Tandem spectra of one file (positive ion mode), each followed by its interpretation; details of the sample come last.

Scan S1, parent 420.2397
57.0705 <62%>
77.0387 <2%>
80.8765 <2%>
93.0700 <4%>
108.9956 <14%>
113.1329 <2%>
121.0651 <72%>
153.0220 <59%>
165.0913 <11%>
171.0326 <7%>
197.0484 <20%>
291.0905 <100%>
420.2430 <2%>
[M+NH4]+ of C20H34O6S, probably entsufon, CC(C)(C)CC(C)(C)c1ccc(OCCOCCOCCS(=O)(=O)O)cc1. Likely class: Benzene and substituted derivatives. (p = 0.80).
Ranked candidates for C20H34O6S [M+NH4]+: entsufon, CC(C)(C)CC(C)(C)c1ccc(OCCOCCOCCS(=O)(=O)O)cc1 (0.80) | none of these (0.20)
Peak assignments: 57.0705: C4H9+ | 93.0700: C7H9+ | 108.9956: C2H5O3S+ | 121.0651: C8H9O+ | 153.0220: C4H9O4S+ | 165.0913: C10H13O2+ | 171.0326: C4H11O5S+ | 197.0484: C6H13O5S+ | 291.0905: C12H19O6S+ (loss of C8H19N) | 420.2430: precursor

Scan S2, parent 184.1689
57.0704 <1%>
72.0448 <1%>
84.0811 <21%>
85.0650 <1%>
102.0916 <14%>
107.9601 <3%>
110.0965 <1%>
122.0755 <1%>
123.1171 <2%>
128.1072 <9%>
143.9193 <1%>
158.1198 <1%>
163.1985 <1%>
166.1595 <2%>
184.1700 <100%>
Likely formula C11H21NO ([M+H]+, ion C11H22NO+). (p = 0.73).
Ranked candidates: 1-ethenyl-2,2,6,6-tetramethylpiperidin-4-ol, C=CN1C(C)(C)CC(O)CC1(C)C as [M+H]+ (0.35) | 4-Hydroxy-1-(2-hydroxyethyl)-2,2,6,6-tetramethylpiperidine, CC1(C)CC(O)CC(C)(C)N1CCO as [M+H-H2O]+ (0.15) | none of these (0.50)
Peak assignments: 57.0704: C4H9+ (loss of C7H13NO) | 84.0811: C5H10N+ (loss of C6H12O) | 85.0650: C5H9O+ (loss of C6H13N) | 102.0916: C5H12NO+ (loss of C6H10) | 123.1171: C9H15+ (loss of C2H7NO) | 128.1072: C7H14NO+ (loss of C4H8) | 166.1595: C11H20N+ (loss of H2O) | 184.1700: precursor

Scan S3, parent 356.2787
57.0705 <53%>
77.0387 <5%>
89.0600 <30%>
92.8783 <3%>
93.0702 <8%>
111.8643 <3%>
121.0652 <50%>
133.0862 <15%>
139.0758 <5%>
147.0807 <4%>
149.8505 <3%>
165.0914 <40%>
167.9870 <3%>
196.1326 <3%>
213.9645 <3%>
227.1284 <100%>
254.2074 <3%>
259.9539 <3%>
[M+NH4]+ of C20H34O4, probably CC(C)(C)CC(C)(C)c1ccc(OCCOCCOCCO)cc1. Likely class: Benzene and substituted derivatives. (p = 0.72).
Ranked candidates for C20H34O4 [M+NH4]+: CC(C)(C)CC(C)(C)c1ccc(OCCOCCOCCO)cc1 (0.72) | none of these (0.28)
Peak assignments: 57.0705: C4H9+ | 77.0387: C6H5+ phenyl | 93.0702: C7H9+ | 121.0652: C8H9O+ | 139.0758: C8H11O2+ | 147.0807: C10H11O+ | 165.0914: C10H13O2+ (loss of C10H25NO2) | 227.1284: C12H19O4+ (loss of C8H19N)

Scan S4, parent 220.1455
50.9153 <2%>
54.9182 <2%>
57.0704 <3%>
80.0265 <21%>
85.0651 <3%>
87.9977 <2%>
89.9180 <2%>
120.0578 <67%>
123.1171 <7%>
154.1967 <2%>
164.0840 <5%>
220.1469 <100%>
Likely formula C11H22ClNO ([M+H]+, ion C11H23ClNO+). Likely class: Piperidines. (p = 0.79).
Ranked candidates for C11H22ClNO [M+H]+: CC1(C)CC(O)CC(C)(C)N1CCCl (in silico) (0.18) | none of these (0.82)
Peak assignments: 57.0704: C4H9+ (loss of C7H14ClNO) | 80.0265: C2H7ClN+ (loss of C9H16O) | 85.0651: C5H9O+ (loss of C6H14ClN) | 120.0578: C5H11ClN+ (loss of C6H12O) | 123.1171: C9H15+ (loss of C2H8ClNO) | 164.0840: C7H15ClNO+ (loss of C4H8) | 220.1469: precursor

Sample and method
Mass spectrometer: Q Exactive
Preparation in this study: Chemical standards in plate wells, 5 uL injection, Q Exactive, positive mode data-dependent MS/MS with an Xcalibur instrument method.
Run type: standard
Method: Q Exactive, positive mode
Material: chemical standard
Data set: MSMS-Chooser Methods - Q Exactive
